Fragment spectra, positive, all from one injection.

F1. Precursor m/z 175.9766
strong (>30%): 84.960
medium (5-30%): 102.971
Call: Likely inorganic or metal-containing ion. Confidence 0.80. Observed at 29 s.

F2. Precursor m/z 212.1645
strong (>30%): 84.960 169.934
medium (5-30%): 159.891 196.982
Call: Tentative composition C12H22NO2+. Some main peaks are unassigned, so the spectrum may be mixed. Observed at 30 s.

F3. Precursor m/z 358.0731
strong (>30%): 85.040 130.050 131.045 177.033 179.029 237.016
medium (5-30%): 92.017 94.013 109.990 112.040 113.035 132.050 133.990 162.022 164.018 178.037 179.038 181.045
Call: Not annotated. Observed at 37 s.

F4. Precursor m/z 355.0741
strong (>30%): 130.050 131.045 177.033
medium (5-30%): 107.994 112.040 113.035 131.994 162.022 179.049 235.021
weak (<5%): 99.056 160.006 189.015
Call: Tentatively Cys-Gly disulfide, NC(CSSCC(N)C(=O)NCC(=O)O)C(=O)NCC(=O)O or a related isomer (C10H18N4O6S2, [M+H]+). Confidence 0.63. Observed at 39 s.
Peaks:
m/z 99.056 C4H7N2O+
m/z 112.040 C5H6NO2+
m/z 113.035 C4H5N2O2+
m/z 130.050 C5H8NO3+
m/z 131.045 C4H7N2O3+
m/z 160.006 C5H6NO3S+
m/z 162.022 C5H8NO3S+
m/z 177.033 C5H9N2O3S+
m/z 179.049 C5H11N2O3S+
m/z 235.021 C7H11N2O3S2+
Chance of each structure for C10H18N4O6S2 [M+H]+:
Cys-Gly disulfide, NC(CSSCC(N)C(=O)NCC(=O)O)C(=O)NCC(=O)O 63%
not listed 37%

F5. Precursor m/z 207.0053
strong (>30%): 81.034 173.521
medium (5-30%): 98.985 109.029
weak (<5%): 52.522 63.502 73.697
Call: Ion formula C6H8O6P+; adduct and structure open. Some main peaks are unassigned, so the spectrum may be mixed. Observed at 42 s.

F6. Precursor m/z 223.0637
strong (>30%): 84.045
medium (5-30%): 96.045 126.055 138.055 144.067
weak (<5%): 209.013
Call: No confident match or formula. Observed at 44 s.

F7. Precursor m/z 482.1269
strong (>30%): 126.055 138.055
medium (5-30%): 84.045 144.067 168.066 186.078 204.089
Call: No annotation. Observed at 47 s.

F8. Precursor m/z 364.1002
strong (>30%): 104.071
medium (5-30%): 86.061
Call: Tentative formulas, best first: C21H18NO3S+ 0.21. Observed at 48 s.

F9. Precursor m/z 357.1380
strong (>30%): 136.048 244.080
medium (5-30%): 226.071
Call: Tentative formulas, best first: C12H22N4NaO7+ 0.13. Observed at 48 s.

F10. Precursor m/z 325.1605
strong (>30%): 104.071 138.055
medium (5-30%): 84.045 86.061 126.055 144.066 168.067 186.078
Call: Ion C12H25N2O8+, likely [M+H]+ of C12H24N2O8; structure open. Confidence 0.70. Observed at 48 s.
Peaks:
m/z 84.045 C4H6NO+
m/z 86.061 C4H8NO+
m/z 104.071 C4H10NO2+
m/z 126.055 C6H8NO2+
m/z 138.055 C7H8NO2+
m/z 144.066 C6H10NO3+
Chance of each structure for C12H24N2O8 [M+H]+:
CC(=O)NC1C(OCC(N)(CO)CO)OC(CO)C(O)C1O (in silico) 13%
not listed 87%

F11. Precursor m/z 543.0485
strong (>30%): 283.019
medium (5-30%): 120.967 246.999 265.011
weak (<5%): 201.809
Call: Ion formula C12H26NaO18P2+; adduct and structure open. A better scan would help confirm this. Confidence 0.94. Observed at 50 s.
Peaks:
m/z 265.011 C8H10O8P+
m/z 283.019 C6H13NaO9P+

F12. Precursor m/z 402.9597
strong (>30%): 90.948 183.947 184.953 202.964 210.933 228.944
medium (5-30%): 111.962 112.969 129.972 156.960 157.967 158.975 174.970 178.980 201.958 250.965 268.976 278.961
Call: Likely inorganic or metal-containing ion. Confidence 0.80. Observed at 167 s.

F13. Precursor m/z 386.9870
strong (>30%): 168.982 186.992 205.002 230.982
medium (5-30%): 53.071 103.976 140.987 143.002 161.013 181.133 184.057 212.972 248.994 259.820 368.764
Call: Likely metal adduct ion. Confidence 0.82. Observed at 172 s.

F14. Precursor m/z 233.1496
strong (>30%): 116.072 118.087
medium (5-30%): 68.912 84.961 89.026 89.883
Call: Ion C10H21N2O4+, likely [M+H]+ of C10H20N2O4; structure open. Confidence 0.77. Observed at 266 s.
Peaks:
m/z 116.072 C5H10NO2+
m/z 118.087 C5H12NO2+

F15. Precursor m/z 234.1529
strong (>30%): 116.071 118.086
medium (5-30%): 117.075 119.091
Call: Tentative formulas, best first: C11H24NO2S+ 0.15. Observed at 272 s.

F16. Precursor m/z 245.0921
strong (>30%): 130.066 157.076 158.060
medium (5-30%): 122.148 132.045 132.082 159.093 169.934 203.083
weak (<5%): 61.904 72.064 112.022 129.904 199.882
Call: Ion C13H13N2O3+, likely [M+H]+ of C13H12N2O3; structure open. Confidence 0.77. Observed at 272 s.
Peaks:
m/z 130.066 C9H8N+
m/z 132.045 C8H6NO+
m/z 132.082 C9H10N+
m/z 157.076 C10H9N2+ loss of C3H4O3
m/z 158.060 C10H8NO+ loss of C3H5NO2
m/z 159.093 C10H11N2+ loss of C3H2O3

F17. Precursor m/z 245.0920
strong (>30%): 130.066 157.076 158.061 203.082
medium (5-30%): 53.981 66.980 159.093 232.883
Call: Ion C13H13N2O3+, likely [M+H]+ of C13H12N2O3; structure open. Confidence 0.78. Observed at 414 s.
Peaks:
m/z 130.066 C9H8N+
m/z 157.076 C10H9N2+ loss of C3H4O3
m/z 158.061 C10H8NO+ loss of C3H5NO2
m/z 159.093 C10H11N2+ loss of C3H2O3
m/z 203.082 C11H11N2O2+ loss of C2H2O

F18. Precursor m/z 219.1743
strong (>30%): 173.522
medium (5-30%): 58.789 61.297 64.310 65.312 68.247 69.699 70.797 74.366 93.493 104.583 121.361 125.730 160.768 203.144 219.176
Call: Ion formula C15H23O+; adduct and structure open. A better scan would help confirm this. Some main peaks are unassigned, so the spectrum may be mixed. Observed at 425 s.

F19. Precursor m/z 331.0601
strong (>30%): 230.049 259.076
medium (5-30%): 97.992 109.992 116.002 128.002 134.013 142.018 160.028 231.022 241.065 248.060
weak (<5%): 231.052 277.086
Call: Reads as calcium adduct ion (CaC14H15N2O5+). Confidence 0.51. Observed at 462 s.

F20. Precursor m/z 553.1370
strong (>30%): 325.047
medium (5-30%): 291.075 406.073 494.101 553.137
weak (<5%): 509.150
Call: Tentative formulas, best first: C29H26KN2O7+ 0.20. Observed at 465 s.

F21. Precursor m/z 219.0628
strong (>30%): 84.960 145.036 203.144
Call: Ion formula C10H12NaO4+; adduct and structure open. This ion alone may not settle the call. Some main peaks are unassigned, so the spectrum may be mixed. Observed at 469 s.

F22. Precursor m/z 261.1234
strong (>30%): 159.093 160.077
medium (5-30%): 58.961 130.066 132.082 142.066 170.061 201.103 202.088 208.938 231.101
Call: Tentatively cyclo(tyrosyl-prolyl), O=C1NC(Cc2ccc(O)cc2)C(=O)N2CCCC12 or a related isomer (C14H16N2O3, [M+H]+). This spectrum alone may not be enough to confirm it. Confidence 0.65. Observed at 495 s.
Peaks:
m/z 130.066 C9H8N+
m/z 132.082 C9H10N+
m/z 142.066 C10H8N+
m/z 159.093 C10H11N2+
m/z 160.077 C10H10NO+
m/z 170.061 C11H8NO+ loss of C3H9NO2
m/z 201.103 C12H13N2O+ loss of C2H4O2
m/z 202.088 C12H12NO2+ loss of C2H5NO
Chance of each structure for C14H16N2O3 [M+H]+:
cyclo(tyrosyl-prolyl), O=C1NC(Cc2ccc(O)cc2)C(=O)N2CCCC12 47%
O=C1NC2CCCN(C2=O)C1Cc1ccc(O)cc1 3%
not listed 50%

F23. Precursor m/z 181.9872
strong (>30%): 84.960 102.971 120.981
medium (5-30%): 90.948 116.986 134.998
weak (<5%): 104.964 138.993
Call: Likely inorganic or metal-containing ion. Confidence 0.80. Observed at 538 s.

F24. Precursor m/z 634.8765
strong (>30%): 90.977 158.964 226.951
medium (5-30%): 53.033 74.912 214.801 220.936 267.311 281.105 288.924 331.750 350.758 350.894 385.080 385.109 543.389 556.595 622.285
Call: Likely inorganic or metal-containing ion. Confidence 0.80. Observed at 676 s.

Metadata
Acquired on: Thermo Fusion
Material: metabolite standards
Run type: standard
Dataset: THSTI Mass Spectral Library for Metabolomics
Tags: metabolomics, standards
